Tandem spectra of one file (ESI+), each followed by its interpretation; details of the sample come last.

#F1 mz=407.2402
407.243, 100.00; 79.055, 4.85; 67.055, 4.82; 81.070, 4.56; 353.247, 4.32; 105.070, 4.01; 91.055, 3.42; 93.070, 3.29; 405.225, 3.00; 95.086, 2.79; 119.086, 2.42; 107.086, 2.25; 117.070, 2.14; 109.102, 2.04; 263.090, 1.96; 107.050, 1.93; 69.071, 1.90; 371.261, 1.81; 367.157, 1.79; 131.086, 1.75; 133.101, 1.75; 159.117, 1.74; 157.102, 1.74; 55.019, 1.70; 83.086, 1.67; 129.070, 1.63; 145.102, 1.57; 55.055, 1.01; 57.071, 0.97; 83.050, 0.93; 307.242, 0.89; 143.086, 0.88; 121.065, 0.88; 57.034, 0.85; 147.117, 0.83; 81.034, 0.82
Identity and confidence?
Ion C21H36NaO6+, likely [M+Na]+ of C21H36O6; structure open. Eluted at 2.6 min.
Peaks:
55.019: C3H3O+
55.055: C4H7+
57.034: C3H5O+
57.071: C4H9+
67.055: C5H7+
69.071: C5H9+
79.055: C6H7+
81.034: C5H5O+
81.070: C6H9+
83.050: C5H7O+
83.086: C6H11+
91.055: C7H7+
93.070: C7H9+
95.086: C7H11+
105.070: C8H9+
107.050: C7H7O+
107.086: C8H11+
109.102: C8H13+
117.070: C9H9+
119.086: C9H11+
121.065: C8H9O+
129.070: C10H9+
131.086: C10H11+
133.101: C10H13+
143.086: C11H11+
145.102: C11H13+
147.117: C11H15+
157.102: C12H13+
159.117: C12H15+
263.090: C12H16NaO5+ (C9H20O lost)
407.243: C21H36NaO6+ (precursor)

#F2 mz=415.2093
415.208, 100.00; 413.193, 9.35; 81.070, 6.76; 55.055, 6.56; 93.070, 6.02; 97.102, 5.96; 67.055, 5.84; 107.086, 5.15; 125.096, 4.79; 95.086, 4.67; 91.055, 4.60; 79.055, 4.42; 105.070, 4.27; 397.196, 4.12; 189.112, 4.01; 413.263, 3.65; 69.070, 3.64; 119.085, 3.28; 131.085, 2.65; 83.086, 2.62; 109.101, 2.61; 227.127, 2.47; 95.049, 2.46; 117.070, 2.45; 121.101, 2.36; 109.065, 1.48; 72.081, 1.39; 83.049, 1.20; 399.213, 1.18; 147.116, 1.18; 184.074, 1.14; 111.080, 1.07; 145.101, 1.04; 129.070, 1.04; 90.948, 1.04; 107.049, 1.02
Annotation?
Small ions: 147.116 C11H15+, 145.101 C11H13+, 131.085 C10H11+, 129.070 C10H9+, 121.101 C9H13+, 119.085 C9H11+, 117.070 C9H9+, 109.101 C8H13+, 107.086 C8H11+, 105.070 C8H9+, 97.102 C7H13+, 95.086 C7H11+, 93.070 C7H9+, 91.055 C7H7+, 83.086 C6H11+, 81.070 C6H9+, 79.055 C6H7+, 72.081 C4H10N+, 69.070 C5H9+, 67.055 C5H7+, 55.055 C4H7+. Often a marker: 91.055 (benzyl or tropylium); isomers are possible. Tentative formulas, best first: C19H31N2O8+ (score 0.11, explains 96%). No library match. Eluted at 2.6 min.

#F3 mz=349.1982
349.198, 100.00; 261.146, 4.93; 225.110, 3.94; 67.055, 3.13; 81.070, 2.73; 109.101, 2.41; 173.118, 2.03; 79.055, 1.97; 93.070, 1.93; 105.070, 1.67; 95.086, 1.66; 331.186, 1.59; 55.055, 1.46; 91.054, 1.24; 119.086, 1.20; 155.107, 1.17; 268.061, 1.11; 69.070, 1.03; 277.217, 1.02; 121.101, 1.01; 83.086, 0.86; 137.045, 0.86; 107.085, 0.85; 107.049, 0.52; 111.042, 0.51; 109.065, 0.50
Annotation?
Ion formula probably C18H30NaO5+. This spectrum alone may not be enough to confirm it. Eluted at 2.6 min.
Peaks:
55.055: C4H7+
67.055: C5H7+
69.070: C5H9+
79.055: C6H7+
81.070: C6H9+
83.086: C6H11+
91.054: C7H7+
93.070: C7H9+
95.086: C7H11+
105.070: C8H9+
107.049: C7H7O+
107.085: C8H11+
109.065: C7H9O+
109.101: C8H13+
111.042: C4H8NaO2+
119.086: C9H11+
121.101: C9H13+
137.045: C4H9O5+
155.107: C9H15O2+ (C9H15NaO3 lost)
173.118: C9H17O3+ (C9H13NaO2 lost)
225.110: C10H18NaO4+ (C8H12O lost)
261.146: C14H22NaO3+ (C4H8O2 lost)
349.198: C18H30NaO5+ (precursor)

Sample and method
Instrument: Q Exactive Plus
Method: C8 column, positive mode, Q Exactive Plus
Run type: pooled QC
Study: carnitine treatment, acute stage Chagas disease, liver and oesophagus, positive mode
